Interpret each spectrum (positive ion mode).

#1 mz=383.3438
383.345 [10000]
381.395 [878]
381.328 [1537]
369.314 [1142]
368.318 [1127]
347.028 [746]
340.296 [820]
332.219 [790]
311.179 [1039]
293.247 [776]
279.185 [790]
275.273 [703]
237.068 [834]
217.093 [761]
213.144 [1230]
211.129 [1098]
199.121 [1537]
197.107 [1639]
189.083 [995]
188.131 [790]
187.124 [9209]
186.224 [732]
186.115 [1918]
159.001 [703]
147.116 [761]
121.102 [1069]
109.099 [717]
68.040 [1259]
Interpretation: Best ion formula, uncertain: C26H43N2+. A better scan would help confirm this. (p = 0.72). Elutes at 901 s.
Fragment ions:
- 121.102 = C9H13+
- 147.116 = C11H15+
- 186.224 = C12H28N+
- 187.124 = C12H15N2+
- 275.273 = C20H35+
- 383.345 = precursor

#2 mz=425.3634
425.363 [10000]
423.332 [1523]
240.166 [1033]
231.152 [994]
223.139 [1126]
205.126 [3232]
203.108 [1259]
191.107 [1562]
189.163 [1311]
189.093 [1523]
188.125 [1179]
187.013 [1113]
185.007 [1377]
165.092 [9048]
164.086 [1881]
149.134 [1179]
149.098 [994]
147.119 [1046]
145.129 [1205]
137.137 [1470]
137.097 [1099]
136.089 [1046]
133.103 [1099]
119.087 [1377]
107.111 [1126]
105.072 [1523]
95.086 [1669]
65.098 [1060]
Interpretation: Low-mass fragments fit 149.134 C11H17+, 95.086 C7H11+. Elutes at 829 s.

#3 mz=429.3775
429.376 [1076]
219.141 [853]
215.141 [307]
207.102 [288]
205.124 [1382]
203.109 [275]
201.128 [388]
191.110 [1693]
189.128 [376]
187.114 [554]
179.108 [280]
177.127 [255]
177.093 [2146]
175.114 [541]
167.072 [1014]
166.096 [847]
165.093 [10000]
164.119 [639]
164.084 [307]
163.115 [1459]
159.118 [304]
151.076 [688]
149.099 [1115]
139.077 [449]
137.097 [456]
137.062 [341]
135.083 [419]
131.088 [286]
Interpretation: Composition C29H49O2+; not identified further. A better scan would help confirm this. (p = 0.91). Elutes at 864 s.
Fragment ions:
- 137.097 = C9H13O+
- 139.077 = C8H11O2+
- 151.076 = C9H11O2+
- 165.093 = C10H13O2+
- 205.124 = C13H17O2+
- 429.376 = precursor

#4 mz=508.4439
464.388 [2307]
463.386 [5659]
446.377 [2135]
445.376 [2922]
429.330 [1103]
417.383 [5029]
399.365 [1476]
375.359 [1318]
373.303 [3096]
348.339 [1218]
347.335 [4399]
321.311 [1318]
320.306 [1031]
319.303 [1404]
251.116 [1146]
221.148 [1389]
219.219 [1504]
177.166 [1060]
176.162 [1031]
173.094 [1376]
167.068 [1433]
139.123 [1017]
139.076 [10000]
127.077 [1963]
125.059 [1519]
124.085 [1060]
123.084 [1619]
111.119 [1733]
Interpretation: Losses from the precursor: C2H7N to 463.386, C3H9NO2 to 417.383. Low-mass fragments fit 111.119 C8H15+. Elutes at 820 s.

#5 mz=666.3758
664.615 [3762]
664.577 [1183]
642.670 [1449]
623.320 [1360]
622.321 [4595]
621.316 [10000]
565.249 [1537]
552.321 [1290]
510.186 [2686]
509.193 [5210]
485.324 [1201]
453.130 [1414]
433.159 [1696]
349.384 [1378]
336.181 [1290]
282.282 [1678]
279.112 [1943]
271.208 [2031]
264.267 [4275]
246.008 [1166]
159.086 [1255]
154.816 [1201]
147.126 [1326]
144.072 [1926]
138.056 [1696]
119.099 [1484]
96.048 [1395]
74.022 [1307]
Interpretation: Losses from the precursor: C2H7N to 621.316. Low-mass fragments fit 74.022 C2H4NO2+. Elutes at 810 s.

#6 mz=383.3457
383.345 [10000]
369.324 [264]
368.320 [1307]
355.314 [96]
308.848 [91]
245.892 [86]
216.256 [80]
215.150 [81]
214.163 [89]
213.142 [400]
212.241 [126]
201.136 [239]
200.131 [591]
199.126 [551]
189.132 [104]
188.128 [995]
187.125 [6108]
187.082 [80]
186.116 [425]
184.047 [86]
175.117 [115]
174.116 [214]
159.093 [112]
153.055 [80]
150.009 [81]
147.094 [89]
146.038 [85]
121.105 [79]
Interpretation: Best ion formula, uncertain: C26H43N2+. (p = 0.82). Elutes at 907 s.
Fragment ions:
- 187.125 = C12H15N2+
- 383.345 = precursor

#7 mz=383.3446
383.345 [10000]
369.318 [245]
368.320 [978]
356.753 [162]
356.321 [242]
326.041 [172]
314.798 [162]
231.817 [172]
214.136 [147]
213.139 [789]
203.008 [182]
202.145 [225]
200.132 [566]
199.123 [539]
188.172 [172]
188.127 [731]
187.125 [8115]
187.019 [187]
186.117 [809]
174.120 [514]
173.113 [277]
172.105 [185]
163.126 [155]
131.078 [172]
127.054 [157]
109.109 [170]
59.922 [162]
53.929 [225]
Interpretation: Best ion formula, uncertain: C26H43N2+. (p = 0.82). Elutes at 906 s.
Fragment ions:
- 187.125 = C12H15N2+
- 199.123 = C13H15N2+
- 213.139 = C14H17N2+
- 383.345 = precursor

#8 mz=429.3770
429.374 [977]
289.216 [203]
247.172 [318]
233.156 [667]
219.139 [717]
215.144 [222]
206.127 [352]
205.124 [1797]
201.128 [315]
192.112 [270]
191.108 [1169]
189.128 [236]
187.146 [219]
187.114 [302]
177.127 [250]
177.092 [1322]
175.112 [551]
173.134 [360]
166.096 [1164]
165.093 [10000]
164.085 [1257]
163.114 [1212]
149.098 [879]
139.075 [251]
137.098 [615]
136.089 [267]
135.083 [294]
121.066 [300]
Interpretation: Ion C29H49O2+, likely [M+H]+ of C29H48O2; structure open. Class: Prenol lipids. (p = 0.74). Elutes at 893 s.
Fragment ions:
- 137.098 = C9H13O+
- 165.093 = C10H13O2+
- 175.112 = C12H15O+
- 177.092 = C11H13O2+
- 191.108 = C12H15O2+
- 205.124 = C13H17O2+
- 219.139 = C14H19O2+
- 233.156 = C15H21O2+
- 429.374 = precursor
Possible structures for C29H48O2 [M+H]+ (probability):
- C=C(C)CCCC(C)CCCC(C)CCCC1(C)CCc2c(C)c(O)c(C)c(C)c2O1 30%
- C=C(C)C(CCC(C)CCCC(C)C)CCC1(C)CCc2c(C)c(O)c(C)c(C)c2O1 3%
- something else 67%

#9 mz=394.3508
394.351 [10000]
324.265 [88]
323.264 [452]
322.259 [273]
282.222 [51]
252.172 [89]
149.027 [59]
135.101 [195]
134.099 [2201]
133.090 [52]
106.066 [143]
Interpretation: Best ion formula, uncertain: C28H44N+. A better scan would help confirm this. Elutes at 848 s.

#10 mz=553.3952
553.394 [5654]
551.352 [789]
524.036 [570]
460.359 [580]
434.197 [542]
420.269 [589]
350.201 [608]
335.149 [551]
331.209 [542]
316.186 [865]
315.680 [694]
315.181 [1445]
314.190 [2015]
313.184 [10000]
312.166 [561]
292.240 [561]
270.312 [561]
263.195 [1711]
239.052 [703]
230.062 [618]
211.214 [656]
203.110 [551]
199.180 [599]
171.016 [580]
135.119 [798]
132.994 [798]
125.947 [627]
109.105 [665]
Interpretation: Best ion formula, uncertain: C35H53O5+. A better scan would help confirm this. Some main peaks are unassigned, so the spectrum may be mixed. Elutes at 863 s.

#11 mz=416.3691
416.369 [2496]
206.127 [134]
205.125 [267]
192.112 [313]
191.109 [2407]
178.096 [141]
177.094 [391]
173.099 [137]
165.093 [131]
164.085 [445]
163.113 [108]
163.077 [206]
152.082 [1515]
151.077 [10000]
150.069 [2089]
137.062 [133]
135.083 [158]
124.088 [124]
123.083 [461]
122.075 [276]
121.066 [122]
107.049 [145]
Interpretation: Candidate ion formulas, none certain: C24H50NO4+ (score 0.13, explains 71%). Elutes at 877 s.

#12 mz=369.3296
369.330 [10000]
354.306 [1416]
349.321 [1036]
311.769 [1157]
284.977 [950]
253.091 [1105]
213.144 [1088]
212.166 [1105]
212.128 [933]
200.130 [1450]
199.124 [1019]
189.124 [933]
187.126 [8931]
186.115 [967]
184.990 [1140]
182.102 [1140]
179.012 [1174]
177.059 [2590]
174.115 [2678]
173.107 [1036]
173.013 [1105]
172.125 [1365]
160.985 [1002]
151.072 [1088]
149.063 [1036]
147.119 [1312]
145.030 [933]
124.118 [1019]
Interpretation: Best ion formula, uncertain: C25H41N2+. A better scan would help confirm this. Elutes at 878 s.

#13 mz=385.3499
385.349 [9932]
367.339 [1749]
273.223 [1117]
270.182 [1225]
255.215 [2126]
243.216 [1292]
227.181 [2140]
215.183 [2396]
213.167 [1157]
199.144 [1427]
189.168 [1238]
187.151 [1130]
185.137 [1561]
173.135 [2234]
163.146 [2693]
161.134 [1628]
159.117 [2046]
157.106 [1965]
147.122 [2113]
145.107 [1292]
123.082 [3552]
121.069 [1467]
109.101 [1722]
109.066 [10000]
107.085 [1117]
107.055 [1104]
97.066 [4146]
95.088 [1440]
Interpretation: Best ion formula, uncertain: C27H45O+. (p = 0.66). Elutes at 879 s.
Fragment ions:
- 97.066 = C6H9O+
- 107.085 = C8H11+
- 109.066 = C7H9O+
- 109.101 = C8H13+
- 123.082 = C8H11O+
- 159.117 = C12H15+
- 161.134 = C12H17+
- 163.146 = C12H19+
- 227.181 = C17H23+
- 273.223 = C19H29O+
- 367.339 = C27H43+ loss of H2O
- 385.349 = precursor

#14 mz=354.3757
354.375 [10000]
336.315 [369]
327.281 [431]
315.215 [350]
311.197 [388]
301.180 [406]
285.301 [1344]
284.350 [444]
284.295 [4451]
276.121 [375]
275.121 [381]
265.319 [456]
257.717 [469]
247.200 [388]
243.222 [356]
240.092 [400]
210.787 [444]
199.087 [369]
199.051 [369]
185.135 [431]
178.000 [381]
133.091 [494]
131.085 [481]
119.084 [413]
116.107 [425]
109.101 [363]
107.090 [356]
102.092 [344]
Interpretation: [M+H]+ of C23H47NO; a weak lead is N-undecyldodecanamide, CCCCCCCCCCCNC(=O)CCCCCCCCCCC or something close to it. (p = 0.50). Elutes at 832 s.
Fragment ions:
- 102.092 = C5H12NO+
- 109.101 = C8H13+
- 116.107 = C6H14NO+
- 284.295 = C18H38NO+ loss of C5H10
- 354.375 = precursor

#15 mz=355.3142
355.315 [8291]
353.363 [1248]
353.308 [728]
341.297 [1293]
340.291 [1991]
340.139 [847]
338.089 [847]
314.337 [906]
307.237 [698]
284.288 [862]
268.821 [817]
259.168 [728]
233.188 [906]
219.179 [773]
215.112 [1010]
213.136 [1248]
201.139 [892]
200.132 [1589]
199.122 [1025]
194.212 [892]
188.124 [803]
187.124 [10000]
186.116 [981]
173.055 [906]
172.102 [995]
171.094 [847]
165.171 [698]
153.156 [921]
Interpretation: Best ion formula, uncertain: C24H39N2+. A better scan would help confirm this. (p = 0.72). Elutes at 860 s.
Fragment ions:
- 187.124 = C12H15N2+
- 199.122 = C13H15N2+
- 201.139 = C13H17N2+
- 213.136 = C14H17N2+
- 341.297 = C23H37N2+ loss of CH2
- 355.315 = precursor

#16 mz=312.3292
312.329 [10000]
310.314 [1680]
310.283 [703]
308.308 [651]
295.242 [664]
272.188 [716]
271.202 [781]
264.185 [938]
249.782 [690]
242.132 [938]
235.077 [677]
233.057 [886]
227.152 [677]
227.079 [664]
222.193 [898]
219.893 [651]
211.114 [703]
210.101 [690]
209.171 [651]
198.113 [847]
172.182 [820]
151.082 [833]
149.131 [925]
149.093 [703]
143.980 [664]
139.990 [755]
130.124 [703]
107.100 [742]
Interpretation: Best ion formula, uncertain: C20H42NO+. A better scan would help confirm this. Elutes at 816 s.

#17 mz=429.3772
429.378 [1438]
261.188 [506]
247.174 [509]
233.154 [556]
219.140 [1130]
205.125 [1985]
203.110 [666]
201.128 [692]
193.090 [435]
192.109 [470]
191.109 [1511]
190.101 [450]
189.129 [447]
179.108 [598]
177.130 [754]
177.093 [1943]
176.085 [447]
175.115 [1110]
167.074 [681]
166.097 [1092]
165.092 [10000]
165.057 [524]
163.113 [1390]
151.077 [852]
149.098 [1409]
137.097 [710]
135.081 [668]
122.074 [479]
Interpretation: Best ion formula, uncertain: C29H49O2+. A better scan would help confirm this. (p = 0.88). Elutes at 869 s.
Fragment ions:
- 135.081 = C9H11O+
- 137.097 = C9H13O+
- 151.077 = C9H11O2+
- 163.113 = C11H15O+
- 165.092 = C10H13O2+
- 179.108 = C11H15O2+
- 189.129 = C13H17O+
- 201.128 = C14H17O+
- 219.140 = C14H19O2+
- 233.154 = C15H21O2+

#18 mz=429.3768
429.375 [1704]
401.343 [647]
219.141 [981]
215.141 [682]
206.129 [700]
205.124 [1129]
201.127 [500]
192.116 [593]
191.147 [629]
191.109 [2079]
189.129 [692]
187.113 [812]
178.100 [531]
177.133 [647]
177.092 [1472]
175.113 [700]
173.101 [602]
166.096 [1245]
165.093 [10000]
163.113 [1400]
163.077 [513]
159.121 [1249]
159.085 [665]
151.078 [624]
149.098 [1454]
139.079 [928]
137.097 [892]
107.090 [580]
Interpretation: Composition C29H49O2+; not identified further. A better scan would help confirm this. Some main peaks are unassigned, so the spectrum may be mixed. Elutes at 858 s.

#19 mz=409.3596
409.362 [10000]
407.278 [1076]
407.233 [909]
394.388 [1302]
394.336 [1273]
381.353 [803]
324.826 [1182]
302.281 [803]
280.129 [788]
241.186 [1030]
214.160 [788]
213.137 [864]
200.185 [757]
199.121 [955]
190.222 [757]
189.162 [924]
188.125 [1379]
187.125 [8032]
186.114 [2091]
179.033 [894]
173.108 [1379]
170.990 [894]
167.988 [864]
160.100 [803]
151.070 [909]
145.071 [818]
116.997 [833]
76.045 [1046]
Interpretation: Candidate ion formulas, none certain: C28H45N2+ (score 0.12, explains 42%). Elutes at 909 s.

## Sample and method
Source: Homo sapiens
MS platform: maXis
Study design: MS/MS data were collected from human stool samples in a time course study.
Material: stool
Method: maXis instrument, MS/MS
Study: Human Stool Study from Human Stool
Tags: Human, Time Course, Stool
Repository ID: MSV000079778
